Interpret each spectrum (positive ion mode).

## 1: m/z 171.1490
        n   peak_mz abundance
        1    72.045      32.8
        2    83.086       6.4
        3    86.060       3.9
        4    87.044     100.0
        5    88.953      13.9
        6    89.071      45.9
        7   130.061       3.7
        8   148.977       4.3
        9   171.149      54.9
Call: Likely formula C9H18N2O ([M+H]+, ion C9H19N2O+). Retention time: 7.6 min.

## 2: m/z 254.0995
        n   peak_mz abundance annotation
        1    87.044      59.8 C4H7O2+
        2   101.060       8.9 C5H9O2+
        3   172.097     100.0 C8H14NO3+ (loss of C2H3NaO2)
        4   173.100       4.6
        5   186.113      10.5 C9H16NO3+ (loss of CHNaO2)
        6   194.079       5.0 C8H13NNaO3+ (loss of C2H4O2)
        7   254.100      15.9 precursor
Call: [M+Na]+ of C10H17NO5; best candidate, uncertain: 2-[acetyl(2-acetyloxyethyl)amino]ethyl acetate, CC(=O)OCCN(CCOC(C)=O)C(C)=O. Likely class: Carboxylic acids and derivatives. Retention time: 7.6 min.
Candidates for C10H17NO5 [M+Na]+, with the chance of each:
  0.65 2-[acetyl(2-acetyloxyethyl)amino]ethyl acetate, CC(=O)OCCN(CCOC(C)=O)C(C)=O
  0.35 not listed

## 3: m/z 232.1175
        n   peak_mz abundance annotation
        1    86.060       2.8
        2    87.044     100.0 C4H7O2+
        3    96.922      13.9
        4   101.060       2.4
        5   158.081       3.8
        6   172.097      56.0 C8H14NO3+ (loss of C2H4O2)
        7   174.128       3.1
Call: [M+H]+ of C10H17NO5; best candidate, uncertain: 2-[acetyl(2-acetyloxyethyl)amino]ethyl acetate, CC(=O)OCCN(CCOC(C)=O)C(C)=O. Likely class: Carboxylic acids and derivatives. Retention time: 7.6 min.
Candidates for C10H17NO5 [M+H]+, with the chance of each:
  0.51 2-[acetyl(2-acetyloxyethyl)amino]ethyl acetate, CC(=O)OCCN(CCOC(C)=O)C(C)=O
  0.49 not listed

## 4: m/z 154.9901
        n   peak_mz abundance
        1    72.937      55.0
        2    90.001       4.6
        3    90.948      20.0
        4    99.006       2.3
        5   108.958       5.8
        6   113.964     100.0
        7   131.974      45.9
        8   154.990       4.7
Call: Reads as inorganic or metal-containing ion. Retention time: 7.6 min.

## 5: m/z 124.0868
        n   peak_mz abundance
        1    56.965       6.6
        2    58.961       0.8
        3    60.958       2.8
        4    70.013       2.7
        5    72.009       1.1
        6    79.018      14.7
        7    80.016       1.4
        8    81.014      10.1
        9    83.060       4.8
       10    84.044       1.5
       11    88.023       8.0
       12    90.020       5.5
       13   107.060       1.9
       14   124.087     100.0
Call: Tentative composition C6H10N3+. Retention time: 7.7 min.

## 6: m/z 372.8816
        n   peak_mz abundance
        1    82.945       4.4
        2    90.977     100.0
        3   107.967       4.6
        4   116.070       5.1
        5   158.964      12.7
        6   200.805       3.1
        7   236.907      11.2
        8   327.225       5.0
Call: Reads as inorganic or metal-containing ion. Retention time: 7.7 min.

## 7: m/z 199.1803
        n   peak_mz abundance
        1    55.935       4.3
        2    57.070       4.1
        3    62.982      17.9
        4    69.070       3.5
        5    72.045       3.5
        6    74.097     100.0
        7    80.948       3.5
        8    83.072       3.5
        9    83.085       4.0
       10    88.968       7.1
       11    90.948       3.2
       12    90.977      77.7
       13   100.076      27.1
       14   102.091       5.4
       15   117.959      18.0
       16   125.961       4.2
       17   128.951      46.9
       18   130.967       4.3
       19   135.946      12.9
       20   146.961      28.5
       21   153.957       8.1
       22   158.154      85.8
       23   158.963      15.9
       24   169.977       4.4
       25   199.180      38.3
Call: Tentative composition C11H23N2O+. Retention time: 7.7 min.

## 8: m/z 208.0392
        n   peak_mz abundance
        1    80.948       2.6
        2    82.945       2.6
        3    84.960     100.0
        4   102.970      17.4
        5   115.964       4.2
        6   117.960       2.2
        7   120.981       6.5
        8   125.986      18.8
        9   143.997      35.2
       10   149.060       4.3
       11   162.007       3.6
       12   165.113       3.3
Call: Reads as calcium adduct ion (CaC7H10N3O2+). Retention time: 7.7 min.

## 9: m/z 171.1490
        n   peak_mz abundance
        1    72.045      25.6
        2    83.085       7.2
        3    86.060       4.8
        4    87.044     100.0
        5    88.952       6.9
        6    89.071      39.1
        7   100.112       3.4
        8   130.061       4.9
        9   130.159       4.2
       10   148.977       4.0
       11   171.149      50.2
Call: Likely formula C9H18N2O ([M+H]+, ion C9H19N2O+). Retention time: 7.8 min.

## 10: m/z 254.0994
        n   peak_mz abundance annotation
        1    86.060       2.6
        2    87.044      54.9 C4H7O2+
        3   101.060       6.2 C5H9O2+
        4   172.097     100.0 C8H14NO3+ (loss of C2H3NaO2)
        5   173.100       6.4
        6   186.112       8.1 C9H16NO3+ (loss of CHNaO2)
        7   194.079       3.9
        8   254.100      13.3 precursor
Call: [M+Na]+ of C10H17NO5; best candidate, uncertain: 2-[acetyl(2-acetyloxyethyl)amino]ethyl acetate, CC(=O)OCCN(CCOC(C)=O)C(C)=O. Likely class: Carboxylic acids and derivatives. Retention time: 7.8 min.
Candidates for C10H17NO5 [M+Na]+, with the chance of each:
  0.65 2-[acetyl(2-acetyloxyethyl)amino]ethyl acetate, CC(=O)OCCN(CCOC(C)=O)C(C)=O
  0.35 not listed

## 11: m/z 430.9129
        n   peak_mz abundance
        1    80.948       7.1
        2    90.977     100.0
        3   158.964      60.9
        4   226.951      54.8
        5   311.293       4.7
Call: Reads as inorganic or metal-containing ion. Retention time: 7.8 min.

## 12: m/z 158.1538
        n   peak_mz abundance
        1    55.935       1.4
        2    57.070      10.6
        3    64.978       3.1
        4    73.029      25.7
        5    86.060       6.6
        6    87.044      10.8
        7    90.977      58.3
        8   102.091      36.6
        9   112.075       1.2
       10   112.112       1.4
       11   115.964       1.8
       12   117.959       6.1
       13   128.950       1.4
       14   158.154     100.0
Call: Tentative composition C9H20NO+. Retention time: 7.8 min.

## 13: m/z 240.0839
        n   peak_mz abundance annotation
        1    73.029       6.3 C3H5O2+
        2    86.060       2.8
        3    87.044      85.8 C4H7O2+
        4    89.059       3.0
        5    90.976       6.4
        6   158.081      27.5 C7H12NO3+ (loss of C2H3NaO2)
        7   172.097     100.0 C8H14NO3+ (loss of CHNaO2)
        8   173.101       3.2
        9   176.960       3.3
       10   180.063       2.3
       11   240.085      13.5 precursor
Call: Tentative composition C9H15NNaO5+. This ion alone may not settle the call. Retention time: 7.8 min.

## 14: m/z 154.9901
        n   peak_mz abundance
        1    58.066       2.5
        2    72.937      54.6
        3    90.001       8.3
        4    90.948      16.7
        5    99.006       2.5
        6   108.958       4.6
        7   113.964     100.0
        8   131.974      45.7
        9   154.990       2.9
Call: Reads as inorganic or metal-containing ion. Retention time: 7.8 min.

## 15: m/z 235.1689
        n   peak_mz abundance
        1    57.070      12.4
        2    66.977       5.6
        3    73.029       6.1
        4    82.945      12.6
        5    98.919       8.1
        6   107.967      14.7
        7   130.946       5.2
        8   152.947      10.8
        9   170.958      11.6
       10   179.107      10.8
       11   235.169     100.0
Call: Ion formula C15H23O2+; adduct and structure open. Retention time: 7.8 min.

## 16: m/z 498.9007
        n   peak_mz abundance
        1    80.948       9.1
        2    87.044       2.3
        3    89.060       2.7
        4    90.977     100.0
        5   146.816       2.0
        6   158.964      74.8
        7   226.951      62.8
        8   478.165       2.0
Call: Reads as salt cluster ion (C7H3O10F6Na6+). Retention time: 7.9 min.

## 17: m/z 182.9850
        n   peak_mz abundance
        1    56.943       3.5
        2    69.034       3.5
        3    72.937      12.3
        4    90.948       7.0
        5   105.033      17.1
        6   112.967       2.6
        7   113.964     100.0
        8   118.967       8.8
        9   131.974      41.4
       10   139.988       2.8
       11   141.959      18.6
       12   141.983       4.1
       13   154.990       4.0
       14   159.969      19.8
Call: Reads as inorganic or metal-containing ion. Retention time: 7.9 min.

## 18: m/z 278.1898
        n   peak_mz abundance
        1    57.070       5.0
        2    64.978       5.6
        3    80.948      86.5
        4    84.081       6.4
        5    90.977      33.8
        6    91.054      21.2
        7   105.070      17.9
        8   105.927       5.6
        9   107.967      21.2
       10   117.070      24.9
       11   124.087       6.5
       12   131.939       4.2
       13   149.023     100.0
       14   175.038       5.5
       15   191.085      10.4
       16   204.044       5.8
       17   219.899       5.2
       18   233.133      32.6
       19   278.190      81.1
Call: Ion formula C20H24N+; adduct and structure open. Much of the strong signal is not assigned to this ion. Retention time: 7.9 min.

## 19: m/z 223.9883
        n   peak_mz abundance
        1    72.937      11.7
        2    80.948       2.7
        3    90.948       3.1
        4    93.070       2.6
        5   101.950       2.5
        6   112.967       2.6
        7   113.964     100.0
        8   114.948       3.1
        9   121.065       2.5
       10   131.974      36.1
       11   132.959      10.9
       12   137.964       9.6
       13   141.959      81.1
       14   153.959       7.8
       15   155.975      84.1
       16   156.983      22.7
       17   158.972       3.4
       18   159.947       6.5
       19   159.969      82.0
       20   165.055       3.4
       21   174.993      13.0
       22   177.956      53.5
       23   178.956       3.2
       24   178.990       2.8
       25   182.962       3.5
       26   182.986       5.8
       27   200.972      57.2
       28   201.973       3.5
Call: Reads as inorganic or metal-containing ion. Retention time: 7.9 min.

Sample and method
Acquired on: Q Exactive
Preparation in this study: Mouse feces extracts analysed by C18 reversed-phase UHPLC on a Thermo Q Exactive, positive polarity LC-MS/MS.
Run type: standard
Study: SEED - Fpr1
